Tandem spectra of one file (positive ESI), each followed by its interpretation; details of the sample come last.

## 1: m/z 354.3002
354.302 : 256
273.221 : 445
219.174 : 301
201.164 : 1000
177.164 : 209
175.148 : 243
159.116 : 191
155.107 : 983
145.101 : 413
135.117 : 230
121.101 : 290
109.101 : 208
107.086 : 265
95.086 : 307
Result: Tentative formulas, best first: C21H40NO3+ (score 0.41, explains 81%). Elutes at 383 s.

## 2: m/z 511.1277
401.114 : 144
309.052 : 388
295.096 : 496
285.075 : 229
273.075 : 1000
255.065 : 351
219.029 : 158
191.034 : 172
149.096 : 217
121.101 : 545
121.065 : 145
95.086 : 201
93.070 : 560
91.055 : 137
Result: Tentative formulas, best first: C23H27O11S+ (score 0.33, explains 100%). Elutes at 401 s.

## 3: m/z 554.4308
133.086 : 28
131.070 : 24
89.060 : 105 <C4H9O2+>
87.045 : 1000 <C4H7O2+>
85.102 : 45 <C6H13+>
Result: [M+NH4]+ of C28H56O9; a weak lead is CCCCCCCCCCCCOCCOCCOCCOCCOCCOCCOCCOC(C)=O or something close to it. Likely class: Carboxylic acids and derivatives. Elutes at 430 s.
Possible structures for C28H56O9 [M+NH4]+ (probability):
  CCCCCCCCCCCCOCCOCCOCCOCCOCCOCCOCCOC(C)=O (0.52)
  none of these (0.48)

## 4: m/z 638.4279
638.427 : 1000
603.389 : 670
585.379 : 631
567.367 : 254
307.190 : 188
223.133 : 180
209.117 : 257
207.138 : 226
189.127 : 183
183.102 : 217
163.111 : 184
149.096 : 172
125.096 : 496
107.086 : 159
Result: Neutral losses: H2O + NH3 to 603.389. Tentative formulas, best first: C35H60NO9+ (score 0.12, explains 100%). Elutes at 402 s.

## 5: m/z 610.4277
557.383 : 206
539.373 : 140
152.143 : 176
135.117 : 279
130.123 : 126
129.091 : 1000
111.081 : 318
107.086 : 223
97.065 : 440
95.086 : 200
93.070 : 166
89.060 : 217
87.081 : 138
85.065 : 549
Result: By mass alone: 89.060 C4H9O2+. Possible markers: 89.060 (polyethylene glycol unit). Elutes at 425 s.

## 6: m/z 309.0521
309.052 : 619 <C15H14ClO5+ (precursor)>
273.075 : 871 <C15H13O5+ (HCl lost)>
255.065 : 1000 <C15H11O4+ (H3ClO lost)>
245.081 : 80 <C14H13O4+ (CHClO lost)>
237.055 : 199
231.065 : 94 <C13H11O4+ (C2H3ClO lost)>
227.070 : 390 <C14H11O3+ (CH3ClO2 lost)>
219.029 : 710 <C11H7O5+ (C4H7Cl lost)>
213.054 : 104 <C13H9O3+ (C2H5ClO2 lost)>
199.075 : 35
191.034 : 105 <C10H7O4+>
185.059 : 48 <C12H9O2+>
183.080 : 28
137.023 : 105 <C7H5O3+>
Result: [M+H]+ of C15H13ClO5; a weak lead is 3-chloro-6,8-dihydroxy-8-alpha-lapachone, CC1(C)OC2=C(CC1Cl)C(=O)c1c(O)cc(O)cc1C2=O or something close to it. Elutes at 409 s.
Possible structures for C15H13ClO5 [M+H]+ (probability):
  3-chloro-6,8-dihydroxy-8-alpha-lapachone, CC1(C)OC2=C(CC1Cl)C(=O)c1c(O)cc(O)cc1C2=O (0.19)
  CC1(Cl)CC2=C(CC1O)C(=O)c1c(O)ccc(O)c1C2=O (0.03)
  none of these (0.78)

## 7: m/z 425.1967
407.184 : 676 <C25H27O5+ (H2O lost)>
389.174 : 455 <C25H25O4+ (2 H2O lost)>
311.127 : 403 <C19H19O4+>
297.112 : 759 <C18H17O4+>
271.097 : 528 <C16H15O4+>
257.081 : 1000 <C15H13O4+>
253.085 : 256 <C16H13O3+>
203.070 : 568 <C12H11O3+>
163.112 : 445 <C11H15O+>
153.055 : 592 <C8H9O3+>
151.039 : 261 <C8H7O3+>
145.101 : 332 <C11H13+>
109.065 : 471 <C7H9O+>
81.070 : 503 <C6H9+>
Result: C25H29O6+; most likely C25H28O6 as [M+H]+. No structure assigned. Elutes at 393 s.

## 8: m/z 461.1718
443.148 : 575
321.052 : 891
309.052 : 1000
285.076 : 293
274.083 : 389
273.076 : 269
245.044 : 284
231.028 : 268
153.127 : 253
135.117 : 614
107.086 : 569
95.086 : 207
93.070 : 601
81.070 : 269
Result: Tentative formulas, best first: C24H30O7P+ (score 0.21, explains 90%). Elutes at 397 s.

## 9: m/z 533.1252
497.104 : 235 <C25H28Cl3O4+ (2 H2O lost)>
461.128 : 245
425.151 : 156
357.088 : 120 <C14H23Cl2O6+>
355.109 : 450 <C15H25Cl2O5+>
309.052 : 551 <C15H14ClO5+>
273.075 : 344 <C15H13O5+>
255.065 : 289
243.065 : 160
219.028 : 141 <C11H7O5+>
191.034 : 128 <C10H7O4+>
171.093 : 323 <C10H16Cl+>
135.117 : 1000 <C10H15+>
107.086 : 246 <C8H11+>
Result: [M+H]+ of C25H31Cl3O6; best candidate, uncertain: Napyradiomycin B4, CC1(O)CCC(Cl)C(C)(C)C1CC12OC(C)(C)C(Cl)CC1(Cl)C(=O)c1c(O)cc(O)cc1C2=O. Elutes at 408 s.
Possible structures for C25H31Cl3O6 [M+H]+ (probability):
  Napyradiomycin B4, CC1(O)CCC(Cl)C(C)(C)C1CC12OC(C)(C)C(Cl)CC1(Cl)C(=O)c1c(O)cc(O)cc1C2=O (0.69)
  none of these (0.31)

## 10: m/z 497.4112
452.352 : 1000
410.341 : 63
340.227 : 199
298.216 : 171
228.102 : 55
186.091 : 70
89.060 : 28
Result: Neutral losses: C2H7N to 452.352. Tentative formulas, best first: C32H53N2O2+ (score 0.48, explains 96%). Elutes at 447 s.

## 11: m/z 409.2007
409.201 : 294 <C25H29O5+ (precursor)>
341.138 : 362 <C20H21O5+ (C5H8 lost)>
323.127 : 651 <C20H19O4+ (C5H10O lost)>
281.081 : 166 <C17H13O4+>
223.023 : 351
221.044 : 471 <C11H9O5+>
205.013 : 251
203.034 : 200 <C11H7O4+>
191.034 : 357 <C10H7O4+>
163.112 : 438 <C11H15O+>
145.101 : 136 <C11H13+>
135.117 : 186 <C10H15+>
121.101 : 1000 <C9H13+>
93.070 : 145 <C7H9+>
Result: Ion formula probably C25H29O5+. Elutes at 405 s.

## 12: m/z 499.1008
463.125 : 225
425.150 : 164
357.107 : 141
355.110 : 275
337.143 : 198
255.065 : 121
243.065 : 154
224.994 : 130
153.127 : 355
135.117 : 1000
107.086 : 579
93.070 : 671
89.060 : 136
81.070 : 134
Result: Neutral losses: HCl to 463.125. By mass alone: 89.060 C4H9O2+. Elutes at 411 s.

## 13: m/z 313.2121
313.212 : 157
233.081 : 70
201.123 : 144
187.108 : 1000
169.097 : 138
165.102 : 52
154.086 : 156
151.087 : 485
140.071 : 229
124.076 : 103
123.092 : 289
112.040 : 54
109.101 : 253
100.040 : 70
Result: Tentative formulas, best first: C16H29N2O4+ (score 0.28, explains 96%). Elutes at 452 s.

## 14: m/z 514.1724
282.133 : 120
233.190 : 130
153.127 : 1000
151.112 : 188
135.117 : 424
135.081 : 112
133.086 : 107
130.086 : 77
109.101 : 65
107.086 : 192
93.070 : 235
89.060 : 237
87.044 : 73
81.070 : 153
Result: By mass alone: 89.060 C4H9O2+, 87.044 C4H7O2+. Possible markers: 89.060 (polyethylene glycol unit). Tentative formulas, best first: C26H28NO10+ (score 0.29, explains 97%); C19H32NO15+ (score 0.10, explains 94%). Elutes at 414 s.

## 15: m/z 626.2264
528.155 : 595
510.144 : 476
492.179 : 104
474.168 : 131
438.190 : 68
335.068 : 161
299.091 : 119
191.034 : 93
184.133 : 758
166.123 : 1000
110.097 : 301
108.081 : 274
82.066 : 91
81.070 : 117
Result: Tentative formulas, best first: C32H36NO12+ (score 0.09, explains 100%). Elutes at 414 s.

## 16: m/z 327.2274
327.227 : 158 <C17H31N2O4+ (precursor)>
201.123 : 1000 <C9H17N2O3+>
183.113 : 104 <C9H15N2O2+>
165.102 : 356 <C9H13N2O+>
154.086 : 146 <C8H12NO2+>
140.070 : 27
138.091 : 82 <C8H12NO+>
137.107 : 74 <C8H13N2+>
122.096 : 40
112.039 : 47 <C5H6NO2+>
109.101 : 213 <C8H13+>
100.040 : 221 <C4H6NO2+>
98.984 : 140
84.081 : 193 <C5H10N+>
Result: C17H31N2O4+; most likely C17H30N2O4 as [M+H]+. No structure assigned. Elutes at 458 s.

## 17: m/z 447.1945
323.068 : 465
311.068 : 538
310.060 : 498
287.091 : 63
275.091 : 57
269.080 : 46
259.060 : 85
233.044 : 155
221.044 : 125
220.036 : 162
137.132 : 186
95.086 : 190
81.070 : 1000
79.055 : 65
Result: Tentative formulas, best first: C24H32O6P+ (score 0.16, explains 100%); C23H31N2O5S+ (score 0.10, explains 100%). Elutes at 406 s.

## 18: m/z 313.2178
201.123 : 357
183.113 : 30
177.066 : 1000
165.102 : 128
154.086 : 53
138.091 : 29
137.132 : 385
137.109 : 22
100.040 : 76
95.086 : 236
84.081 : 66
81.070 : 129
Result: Ion formula probably C21H29O2+. Another ion of the same compound would help confirm this. Much of the strong signal is not assigned to this ion. Elutes at 393 s.

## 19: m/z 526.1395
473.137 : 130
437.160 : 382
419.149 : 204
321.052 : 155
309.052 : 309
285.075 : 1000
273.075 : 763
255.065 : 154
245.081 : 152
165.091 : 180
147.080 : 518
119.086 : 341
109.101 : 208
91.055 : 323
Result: Not annotated. Elutes at 403 s.

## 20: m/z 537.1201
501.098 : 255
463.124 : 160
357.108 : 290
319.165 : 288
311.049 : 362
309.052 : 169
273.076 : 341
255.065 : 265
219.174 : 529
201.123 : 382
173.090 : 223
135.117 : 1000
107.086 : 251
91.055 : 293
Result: Neutral losses: 2 H2O to 501.098, C2H2O3 to 463.124. Tentative formulas, best first: C19H25N2O16+ (score 0.21, explains 100%). Elutes at 410 s.

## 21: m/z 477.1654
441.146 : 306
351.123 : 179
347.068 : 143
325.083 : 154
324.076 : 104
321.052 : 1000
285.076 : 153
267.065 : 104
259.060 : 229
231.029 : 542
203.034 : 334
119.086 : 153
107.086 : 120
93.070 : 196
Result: Neutral losses: 2 H2O to 441.146. Tentative formulas, best first: C26H25N2O7+ (score 0.19, explains 100%); C19H30N2O10P+ (score 0.10, explains 100%). Elutes at 381 s.

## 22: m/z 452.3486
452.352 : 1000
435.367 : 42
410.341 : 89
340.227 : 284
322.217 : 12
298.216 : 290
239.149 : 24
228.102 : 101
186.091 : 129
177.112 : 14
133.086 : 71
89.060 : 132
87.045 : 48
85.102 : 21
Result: Neutral losses: C2H2O to 410.341. By mass alone: 89.060 C4H9O2+, 87.045 C4H7O2+, 85.102 C6H13+. Possible markers: 89.060 (polyethylene glycol unit). Elutes at 451 s.

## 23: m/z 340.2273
340.227 : 1000 <C22H30NO2+ (precursor)>
312.064 : 15
298.216 : 531 <C20H28NO+ (C2H2O lost)>
277.216 : 34
228.102 : 286 <C14H14NO2+>
219.175 : 18
210.091 : 15
186.091 : 465 <C12H12NO+>
93.058 : 22
Result: Ion formula probably C22H30NO2+. Elutes at 405 s.
Possible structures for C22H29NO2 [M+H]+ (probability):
  [3-ethyl-2-[(E)-non-1-enyl]quinolin-4-yl] acetate, CCCCCCCC=Cc1nc2ccccc2c(OC(C)=O)c1CC (0.17)
  [3-ethyl-2-[(E)-non-2-enyl]quinolin-4-yl] acetate, CCCCCCC=CCc1nc2ccccc2c(OC(C)=O)c1CC (0.09)
  none of these (0.74)

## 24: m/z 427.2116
341.138 : 293 <C20H21O5+ (C5H10O lost)>
323.127 : 1000 <C20H19O4+>
275.091 : 166 <C15H15O5+>
223.023 : 384 <C10H7O6+>
221.044 : 203 <C11H9O5+>
205.013 : 256
191.034 : 492 <C10H7O4+>
179.034 : 194 <C9H7O4+>
163.112 : 182 <C11H15O+>
135.117 : 219 <C10H15+>
121.101 : 866 <C9H13+>
119.086 : 177 <C9H11+>
107.086 : 312 <C8H11+>
93.070 : 323 <C7H9+>
Result: Ion formula probably C25H31O6+. Elutes at 404 s.

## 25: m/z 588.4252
434.290 : 1000 <C25H40NO5+>
381.314 : 93 <C27H41O+>
263.201 : 53 <C17H27O2+>
245.190 : 202 <C17H25O+>
203.143 : 56 <C14H19O+>
190.107 : 142 <C8H16NO4+>
189.127 : 195 <C13H17O+>
175.112 : 394 <C12H15O+>
161.096 : 523 <C11H13O+>
147.080 : 110 <C10H11O+>
137.133 : 145 <C10H17+>
95.086 : 97 <C7H11+>
87.045 : 78 <C4H7O2+>
81.070 : 78 <C6H9+>
Result: Ion formula probably C35H58NO6+. Elutes at 454 s.

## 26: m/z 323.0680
323.068 : 754 <C16H16ClO5+ (precursor)>
287.091 : 632 <C16H15O5+ (HCl lost)>
269.080 : 930 <C16H13O4+ (H3ClO lost)>
259.096 : 63 <C15H15O4+ (CHClO lost)>
251.070 : 150
245.080 : 70 <C14H13O4+ (C2H3ClO lost)>
243.062 : 280
241.086 : 335 <C15H13O3+ (CH3ClO2 lost)>
233.044 : 1000 <C12H9O5+ (C4H7Cl lost)>
227.070 : 31
223.075 : 28
213.090 : 34
205.049 : 152 <C11H9O4+>
151.039 : 142 <C8H7O3+>
Result: C16H16ClO5+; most likely C16H15ClO5 as [M+H]+. No structure assigned. Elutes at 396 s.
Possible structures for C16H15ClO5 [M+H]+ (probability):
  TMKS8A, Cc1c(O)cc2c(c1O)C(=O)C1=C(OC(C)(C)C(Cl)C1)C2=O (0.38)
  3-chloro-6-hydroxy-8-methoxy-alpha-lapachone, COc1cc(O)c2c(c1)C(=O)C1=C(CC(Cl)C(C)(C)O1)C2=O (0.14)
  none of these (0.48)

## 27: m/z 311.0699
311.071 : 628 <C15H16ClO5+ (precursor)>
293.057 : 504 <C15H14ClO4+ (H2O lost)>
274.083 : 164
273.075 : 159
257.081 : 567 <C15H13O4+ (H3ClO lost)>
255.065 : 152
242.057 : 96
239.070 : 510
229.086 : 182 <C14H13O3+ (CH3ClO2 lost)>
221.044 : 1000 <C11H9O5+ (C4H7Cl lost)>
219.029 : 105 <C11H7O5+ (C4H9Cl lost)>
211.075 : 200 <C14H11O2+ (CH5ClO3 lost)>
197.060 : 208
175.039 : 120 <C10H7O3+>
Result: Ion formula probably C15H16ClO5+. Elutes at 400 s.

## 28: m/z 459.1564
459.156 : 363 <C26H28KO5+ (precursor)>
441.145 : 252 <C26H26KO4+ (H2O lost)>
337.047 : 262 <C17H14KO5+>
321.052 : 160 <C17H14KO4+>
301.070 : 279
255.065 : 81
249.039 : 94
247.024 : 222
219.029 : 78 <C11H7O5+>
209.028 : 325
208.025 : 180
121.101 : 1000 <C9H13+>
93.070 : 312 <C7H9+>
81.070 : 220 <C6H9+>
Result: Ion formula probably C26H28KO5+. Another ion of the same compound would help confirm this. Elutes at 403 s.

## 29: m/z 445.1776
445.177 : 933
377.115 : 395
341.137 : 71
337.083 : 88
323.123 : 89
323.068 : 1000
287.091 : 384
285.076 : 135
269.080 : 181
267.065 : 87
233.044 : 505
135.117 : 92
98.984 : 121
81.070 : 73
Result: Neutral losses: C5H8 to 377.115. Tentative formulas, best first: C24H30O6P+ (score 0.49, explains 100%). Elutes at 395 s.

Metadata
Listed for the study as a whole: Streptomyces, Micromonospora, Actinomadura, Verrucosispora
Mass spectrometer: Q Exactive
Preparation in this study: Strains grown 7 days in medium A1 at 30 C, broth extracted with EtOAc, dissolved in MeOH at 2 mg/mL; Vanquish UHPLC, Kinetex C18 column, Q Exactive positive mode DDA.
Medium: medium A1
Extract: ethyl acetate
Strain: PTE-009
Time: 7 days
Method: Q Exactive, C18, positive mode
Material: bacterial culture crude extract
Data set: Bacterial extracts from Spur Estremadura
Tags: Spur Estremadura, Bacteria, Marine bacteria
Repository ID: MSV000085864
